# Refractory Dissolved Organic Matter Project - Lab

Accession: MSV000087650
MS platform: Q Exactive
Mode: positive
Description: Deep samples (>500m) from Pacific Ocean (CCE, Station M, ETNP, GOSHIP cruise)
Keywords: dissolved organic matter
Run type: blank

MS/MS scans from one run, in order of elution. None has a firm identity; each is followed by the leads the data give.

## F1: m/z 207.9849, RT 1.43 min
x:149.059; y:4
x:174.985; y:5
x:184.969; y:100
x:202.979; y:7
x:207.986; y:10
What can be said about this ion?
Reads as inorganic or metal-containing ion. Confidence 0.80.

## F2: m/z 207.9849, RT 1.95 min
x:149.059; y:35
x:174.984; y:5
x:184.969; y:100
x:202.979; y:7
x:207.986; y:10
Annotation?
Reads as inorganic or metal-containing ion. Confidence 0.80.

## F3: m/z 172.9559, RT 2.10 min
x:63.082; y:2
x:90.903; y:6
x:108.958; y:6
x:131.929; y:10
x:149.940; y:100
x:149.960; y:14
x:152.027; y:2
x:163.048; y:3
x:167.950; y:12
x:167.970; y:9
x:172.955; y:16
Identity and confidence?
Reads as inorganic or metal-containing ion. Confidence 0.80.

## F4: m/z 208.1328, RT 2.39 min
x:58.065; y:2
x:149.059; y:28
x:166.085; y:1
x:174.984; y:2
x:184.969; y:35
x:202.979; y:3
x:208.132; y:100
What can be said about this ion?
Best ion formula, uncertain: C12H18NO2+. The call may need more than this one scan.

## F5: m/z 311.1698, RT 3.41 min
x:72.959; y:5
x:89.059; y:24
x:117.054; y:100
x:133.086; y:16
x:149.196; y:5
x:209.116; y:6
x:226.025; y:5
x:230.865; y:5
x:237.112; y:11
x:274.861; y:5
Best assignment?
[M+H]+ of C13H26O8; best candidate, uncertain: COC(=O)COCCOCCOCCOCCOCCO. Class: Carboxylic acids and derivatives. Confidence 0.60.
Fragment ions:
- 89.059 C4H9O2+
- 117.054 C5H9O3+
- 133.086 C6H13O3+
- 209.116 C12H17O3+
Possible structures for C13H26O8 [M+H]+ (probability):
- COC(=O)COCCOCCOCCOCCOCCO 0.60
- not listed 0.40

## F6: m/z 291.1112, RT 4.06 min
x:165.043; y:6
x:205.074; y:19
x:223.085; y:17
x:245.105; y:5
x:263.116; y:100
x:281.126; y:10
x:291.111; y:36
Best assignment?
Likely calcium adduct ion: CaC11H23O6+. Confidence 0.83.

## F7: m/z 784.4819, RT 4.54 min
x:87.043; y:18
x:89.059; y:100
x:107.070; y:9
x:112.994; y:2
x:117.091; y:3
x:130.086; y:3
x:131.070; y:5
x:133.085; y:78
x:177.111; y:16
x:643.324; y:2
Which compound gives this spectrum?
By mass alone: 133.085 C6H13O3+, 107.070 C4H11O3+, 89.059 C4H9O2+, 87.043 C4H7O2+. Commonly read as 133.085 (polyethylene glycol unit), 89.059 (polyethylene glycol unit), though other structures fit. No confident formula. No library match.

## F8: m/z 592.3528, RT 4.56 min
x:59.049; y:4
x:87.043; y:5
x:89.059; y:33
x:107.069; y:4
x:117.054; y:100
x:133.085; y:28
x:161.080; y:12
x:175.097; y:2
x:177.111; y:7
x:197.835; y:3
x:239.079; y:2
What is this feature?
[M+NH4]+ of C25H50O14, probably COC(=O)COCCOCCOCCOCCOCCOCCOCCOCCOCCOCCOCCO. Class: Carboxylic acids and derivatives. Confidence 0.73.
Fragment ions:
- 87.043 C4H7O2+
- 89.059 C4H9O2+ from *CCOCCO
- 107.069 C4H11O3+
- 117.054 C5H9O3+
- 133.085 C6H13O3+ from *CCOCCOCCO
- 161.080 C7H13O4+
- 177.111 C8H17O4+ from *CCOCCOCCOCCO
Possible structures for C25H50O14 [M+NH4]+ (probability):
- COC(=O)COCCOCCOCCOCCOCCOCCOCCOCCOCCOCCOCCO 0.73
- not listed 0.27

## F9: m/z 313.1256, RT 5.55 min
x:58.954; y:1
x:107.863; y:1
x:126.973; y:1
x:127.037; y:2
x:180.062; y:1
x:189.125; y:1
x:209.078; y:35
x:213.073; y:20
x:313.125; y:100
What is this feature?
[M+Na]+ of C13H22O7; best candidate, uncertain: COC(=O)CC(C)OC(=O)CC(C)OC(=O)CC(C)O. Confidence 0.61.
Fragment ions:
- 127.037 C4H8NaO3+
- 209.078 C9H14NaO4+
- 213.073 C8H14NaO5+
- 313.125 precursor
Possible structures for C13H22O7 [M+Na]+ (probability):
- COC(=O)CC(C)OC(=O)CC(C)OC(=O)CC(C)O 0.61
- not listed 0.39

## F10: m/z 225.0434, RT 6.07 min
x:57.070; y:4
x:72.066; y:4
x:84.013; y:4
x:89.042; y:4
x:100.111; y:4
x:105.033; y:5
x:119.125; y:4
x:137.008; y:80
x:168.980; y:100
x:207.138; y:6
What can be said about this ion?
Best ion formula, uncertain: C8H17OS3+. Confidence 0.68.
Fragment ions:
- 89.042 C4H9S+
- 137.008 C4H9OS2+ loss of C4H8S
- 168.980 C4H9OS3+ loss of C4H8
Possible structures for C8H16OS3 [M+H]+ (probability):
- CC1(C)CS(=O)CC(C)(C)SS1 (in silico) 0.08
- Foetisulfide A, CCC(C)SSCC=C[S+](C)[O-] 0.05
- CC1(C)CS(=O)C(C)(C)CSS1 (in silico) 0.04
- CC1(C)CSSCC(C)(C)S1=O (in silico) 0.03
- not listed 0.80

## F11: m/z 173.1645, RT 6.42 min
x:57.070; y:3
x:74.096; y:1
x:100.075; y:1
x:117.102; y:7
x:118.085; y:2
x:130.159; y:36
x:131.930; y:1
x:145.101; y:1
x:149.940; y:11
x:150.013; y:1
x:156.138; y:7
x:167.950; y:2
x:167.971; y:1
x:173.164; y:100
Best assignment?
[M+H]+ of C9H20N2O; best candidate, uncertain: 1,1-dibutylurea, CCCCN(CCCC)C(N)=O. Class: Organic carbonic acids and derivatives. Confidence 0.51.
Fragment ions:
- 57.070 C4H9+
- 117.102 C5H13N2O+ loss of C4H8
- 130.159 C8H20N+ loss of HNCO
- 156.138 C9H18NO+ loss of NH3
- 173.164 precursor
Possible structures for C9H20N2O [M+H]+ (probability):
- 1,1-dibutylurea, CCCCN(CCCC)C(N)=O 0.51
- not listed 0.49

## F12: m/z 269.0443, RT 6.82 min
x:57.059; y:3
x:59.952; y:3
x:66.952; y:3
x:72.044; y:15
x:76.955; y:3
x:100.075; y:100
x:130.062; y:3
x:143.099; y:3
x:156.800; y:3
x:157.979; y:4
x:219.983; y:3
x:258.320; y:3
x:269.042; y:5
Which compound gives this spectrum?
By mass alone: 100.075 C5H10NO+, 72.044 C3H6NO+. No confident formula. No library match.

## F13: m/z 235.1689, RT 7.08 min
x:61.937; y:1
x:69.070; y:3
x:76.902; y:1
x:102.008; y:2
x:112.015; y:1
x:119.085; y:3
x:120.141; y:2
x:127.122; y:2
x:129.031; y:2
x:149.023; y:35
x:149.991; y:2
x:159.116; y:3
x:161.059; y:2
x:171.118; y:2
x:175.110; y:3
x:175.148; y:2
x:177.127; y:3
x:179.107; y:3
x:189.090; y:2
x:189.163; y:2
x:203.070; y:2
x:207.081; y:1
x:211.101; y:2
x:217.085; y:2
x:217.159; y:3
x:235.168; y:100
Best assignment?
Composition C15H23O2+; not identified further.

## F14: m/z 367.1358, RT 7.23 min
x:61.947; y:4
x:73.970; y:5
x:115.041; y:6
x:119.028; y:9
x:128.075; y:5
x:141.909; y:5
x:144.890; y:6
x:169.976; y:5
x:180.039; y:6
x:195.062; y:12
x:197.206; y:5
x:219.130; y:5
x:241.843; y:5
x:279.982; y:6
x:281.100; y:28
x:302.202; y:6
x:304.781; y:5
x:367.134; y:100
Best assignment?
Best ion formula, uncertain: C16H24NaO8+.

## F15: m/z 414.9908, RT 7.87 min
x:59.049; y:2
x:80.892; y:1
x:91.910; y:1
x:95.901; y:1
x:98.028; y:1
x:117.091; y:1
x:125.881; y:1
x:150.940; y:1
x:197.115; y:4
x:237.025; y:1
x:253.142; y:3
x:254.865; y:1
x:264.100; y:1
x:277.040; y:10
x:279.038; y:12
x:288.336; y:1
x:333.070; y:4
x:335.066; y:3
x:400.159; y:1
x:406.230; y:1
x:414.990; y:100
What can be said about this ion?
By mass alone: 117.091 C6H13O2+, 59.049 C3H7O+. No confident formula. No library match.

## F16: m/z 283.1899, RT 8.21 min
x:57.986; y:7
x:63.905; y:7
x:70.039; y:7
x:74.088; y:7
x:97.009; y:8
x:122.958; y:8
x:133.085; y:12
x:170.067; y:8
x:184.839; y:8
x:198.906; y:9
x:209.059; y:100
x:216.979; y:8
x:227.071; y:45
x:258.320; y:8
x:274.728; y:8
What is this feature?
Composition C16H27O4+; not identified further. This scan alone may not settle the call.
